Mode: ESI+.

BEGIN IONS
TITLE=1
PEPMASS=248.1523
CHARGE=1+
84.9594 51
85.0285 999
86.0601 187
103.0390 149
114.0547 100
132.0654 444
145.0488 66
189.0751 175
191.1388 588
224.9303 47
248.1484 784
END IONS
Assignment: Fragments with one fitting formula: 86.0601 C4H8NO+. No formula scored well. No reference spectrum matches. tR 25 s.

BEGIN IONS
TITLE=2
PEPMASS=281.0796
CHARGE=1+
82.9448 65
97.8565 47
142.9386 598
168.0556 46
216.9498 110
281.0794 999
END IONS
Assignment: Ion formula probably C12H22ClOS2+. tR 226 s.

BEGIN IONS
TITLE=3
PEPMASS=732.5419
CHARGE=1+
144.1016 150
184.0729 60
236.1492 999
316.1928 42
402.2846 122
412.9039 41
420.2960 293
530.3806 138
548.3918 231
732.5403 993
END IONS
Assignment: Formula candidates: C43H74NO8+ (score 0.69, explains 78%). If right, neutral C43H73NO8, [M+H]+. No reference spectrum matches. tR 392 s.

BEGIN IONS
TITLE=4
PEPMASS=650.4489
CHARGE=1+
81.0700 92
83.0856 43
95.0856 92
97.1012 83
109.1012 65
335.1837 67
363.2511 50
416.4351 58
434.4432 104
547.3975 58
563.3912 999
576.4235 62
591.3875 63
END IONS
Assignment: Fragments with one fitting formula: 97.1012 C7H13+, 95.0856 C7H11+, 81.0700 C6H9+. No formula scored well. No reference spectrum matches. tR 393 s.

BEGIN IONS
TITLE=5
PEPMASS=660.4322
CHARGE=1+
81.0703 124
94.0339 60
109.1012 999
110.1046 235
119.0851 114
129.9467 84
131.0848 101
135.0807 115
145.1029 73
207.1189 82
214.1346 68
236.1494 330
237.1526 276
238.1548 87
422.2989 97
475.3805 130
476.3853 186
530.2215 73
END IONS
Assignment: Likely Fucoxanthin, CC(=O)OC1CC(C)(C)C(=C=CC(C)=CC=CC(C)=CC=CC=C(C)C=CC=C(C)C(=O)CC23OC2(C)CC(O)CC3(C)C)C(C)(O)C1 (C42H58O6, [M+H]+). Likely class: Prenol lipids. What was isolated is the M+1 isotope of that ion. tR 421 s.

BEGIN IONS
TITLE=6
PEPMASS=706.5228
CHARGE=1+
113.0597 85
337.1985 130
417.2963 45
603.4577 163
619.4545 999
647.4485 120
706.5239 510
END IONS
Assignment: Losses from the precursor: C3H9N to 647.4485. Ion formula probably C39H73NNaO8+. tR 430 s.

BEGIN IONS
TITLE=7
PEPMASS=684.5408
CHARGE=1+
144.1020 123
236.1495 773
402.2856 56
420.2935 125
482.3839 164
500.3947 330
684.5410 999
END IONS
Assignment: Fragments with one fitting formula: 144.1020 C7H14NO2+. Formula candidates: C39H74NO8+ (score 0.82, explains 86%). If right, neutral C39H73NO8, [M+H]+. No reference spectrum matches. tR 430 s.

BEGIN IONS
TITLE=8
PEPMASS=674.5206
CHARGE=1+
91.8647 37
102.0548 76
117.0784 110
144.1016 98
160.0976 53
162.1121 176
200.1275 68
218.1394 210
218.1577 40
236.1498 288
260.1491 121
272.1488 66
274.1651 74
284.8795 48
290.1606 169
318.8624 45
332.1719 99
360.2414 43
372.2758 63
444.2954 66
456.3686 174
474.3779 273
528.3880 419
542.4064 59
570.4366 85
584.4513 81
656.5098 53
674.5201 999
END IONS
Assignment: Losses from the precursor: H2O to 656.5098. Fragments with one fitting formula: 160.0976 C7H14NO3+, 102.0548 C4H8NO2+. Formula candidates: C37H72NO9+ (score 0.89, explains 100%). If right, neutral C37H71NO9, [M+H]+. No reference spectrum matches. tR 437 s.

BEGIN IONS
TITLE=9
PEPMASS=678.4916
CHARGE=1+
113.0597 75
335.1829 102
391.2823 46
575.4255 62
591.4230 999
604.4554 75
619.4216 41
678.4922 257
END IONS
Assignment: Ion formula probably C37H69NNaO8+. This ion alone may not settle the call. tR 451 s.

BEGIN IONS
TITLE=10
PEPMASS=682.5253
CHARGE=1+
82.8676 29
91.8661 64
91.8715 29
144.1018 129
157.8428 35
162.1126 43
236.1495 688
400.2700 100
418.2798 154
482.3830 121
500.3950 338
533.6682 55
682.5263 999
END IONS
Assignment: Ion formula probably C39H72NO8+. tR 466 s.

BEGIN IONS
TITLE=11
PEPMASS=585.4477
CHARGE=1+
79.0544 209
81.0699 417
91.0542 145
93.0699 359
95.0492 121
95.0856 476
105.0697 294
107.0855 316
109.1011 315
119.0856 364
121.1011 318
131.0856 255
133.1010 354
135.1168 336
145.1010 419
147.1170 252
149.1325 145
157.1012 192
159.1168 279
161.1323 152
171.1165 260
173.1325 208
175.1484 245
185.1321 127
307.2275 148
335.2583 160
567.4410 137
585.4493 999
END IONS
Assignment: Ion formula probably C37H61O5+. tR 475 s.

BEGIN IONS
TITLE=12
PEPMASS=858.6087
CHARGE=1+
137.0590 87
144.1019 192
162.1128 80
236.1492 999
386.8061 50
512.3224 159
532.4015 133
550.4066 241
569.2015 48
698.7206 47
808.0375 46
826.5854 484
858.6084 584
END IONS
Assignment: Losses from the precursor: CH4O to 826.5854. Fragments with one fitting formula: 162.1128 C7H16NO3+. No formula scored well. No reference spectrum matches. tR 515 s.

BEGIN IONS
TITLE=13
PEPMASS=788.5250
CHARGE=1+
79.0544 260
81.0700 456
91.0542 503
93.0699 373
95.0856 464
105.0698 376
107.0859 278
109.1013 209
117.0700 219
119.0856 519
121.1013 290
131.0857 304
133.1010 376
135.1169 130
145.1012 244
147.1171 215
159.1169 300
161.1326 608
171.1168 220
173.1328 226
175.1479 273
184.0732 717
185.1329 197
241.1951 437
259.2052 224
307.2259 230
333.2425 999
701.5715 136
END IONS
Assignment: Ion formula probably C45H75NO8P+. Likely class: Glycerophospholipids. This scan alone may not settle the call. tR 536 s.

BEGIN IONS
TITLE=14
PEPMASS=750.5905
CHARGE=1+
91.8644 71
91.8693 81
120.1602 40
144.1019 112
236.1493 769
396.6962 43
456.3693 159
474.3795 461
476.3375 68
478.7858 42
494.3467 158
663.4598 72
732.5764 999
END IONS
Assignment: Ion formula probably C44H80NO8+. tR 543 s.

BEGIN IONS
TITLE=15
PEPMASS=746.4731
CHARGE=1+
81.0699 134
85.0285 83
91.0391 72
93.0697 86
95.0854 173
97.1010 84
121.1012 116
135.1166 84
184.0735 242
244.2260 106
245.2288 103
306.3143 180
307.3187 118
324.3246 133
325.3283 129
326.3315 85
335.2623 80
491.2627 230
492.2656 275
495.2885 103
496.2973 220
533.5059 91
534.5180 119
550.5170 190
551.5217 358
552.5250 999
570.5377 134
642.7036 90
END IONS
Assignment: Fragments with one fitting formula: 121.1012 C9H13+, 95.0854 C7H11+, 81.0699 C6H9+. No formula scored well. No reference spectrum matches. tR 571 s.

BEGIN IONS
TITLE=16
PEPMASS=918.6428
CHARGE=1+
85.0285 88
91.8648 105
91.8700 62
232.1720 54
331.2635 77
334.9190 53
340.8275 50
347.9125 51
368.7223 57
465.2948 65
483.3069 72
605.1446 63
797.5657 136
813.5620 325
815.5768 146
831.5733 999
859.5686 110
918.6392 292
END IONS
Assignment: Losses from the precursor: C3H9N to 859.5686. Fragments with one fitting formula: 85.0285 C4H5O2+. No formula scored well. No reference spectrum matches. tR 574 s.

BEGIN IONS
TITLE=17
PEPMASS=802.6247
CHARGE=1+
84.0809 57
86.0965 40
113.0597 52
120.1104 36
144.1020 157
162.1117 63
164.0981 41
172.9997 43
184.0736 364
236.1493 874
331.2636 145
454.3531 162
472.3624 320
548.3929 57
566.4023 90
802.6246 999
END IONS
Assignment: Fragments with one fitting formula: 144.1020 C7H14NO2+, 84.0809 C5H10N+. No formula scored well. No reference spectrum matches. tR 574 s.

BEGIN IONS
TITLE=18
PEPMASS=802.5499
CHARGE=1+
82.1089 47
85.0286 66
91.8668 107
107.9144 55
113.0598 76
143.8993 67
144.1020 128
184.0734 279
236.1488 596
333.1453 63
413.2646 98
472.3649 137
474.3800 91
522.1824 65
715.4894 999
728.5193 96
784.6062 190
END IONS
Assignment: Fragments with one fitting formula: 144.1020 C7H14NO2+, 113.0598 C6H9O2+, 85.0286 C4H5O2+. No formula scored well. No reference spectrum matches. tR 582 s.

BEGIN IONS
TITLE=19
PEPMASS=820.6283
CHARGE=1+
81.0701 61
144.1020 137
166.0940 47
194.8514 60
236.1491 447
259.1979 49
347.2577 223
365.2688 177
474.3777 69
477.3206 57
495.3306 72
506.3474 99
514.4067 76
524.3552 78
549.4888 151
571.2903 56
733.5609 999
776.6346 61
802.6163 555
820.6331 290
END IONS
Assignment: Losses from the precursor: H2O to 802.6163. Fragments with one fitting formula: 144.1020 C7H14NO2+, 81.0701 C6H9+. No formula scored well. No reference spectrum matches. tR 591 s.

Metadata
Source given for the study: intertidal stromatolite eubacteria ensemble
Mass spectrometer: Q Exactive
Preparation in this study: Dried or wet substrate cores extracted with 100% methanol; reverse-phase C18 LC-MS/MS on Q Exactive, positive ESI.
Run details: setting: Lower of pool; method: C18 reverse phase, positive ESI, Q Exactive; material: stromatolite substrate core; time: day 1; extract: methanol (100%); core depth: top
Project: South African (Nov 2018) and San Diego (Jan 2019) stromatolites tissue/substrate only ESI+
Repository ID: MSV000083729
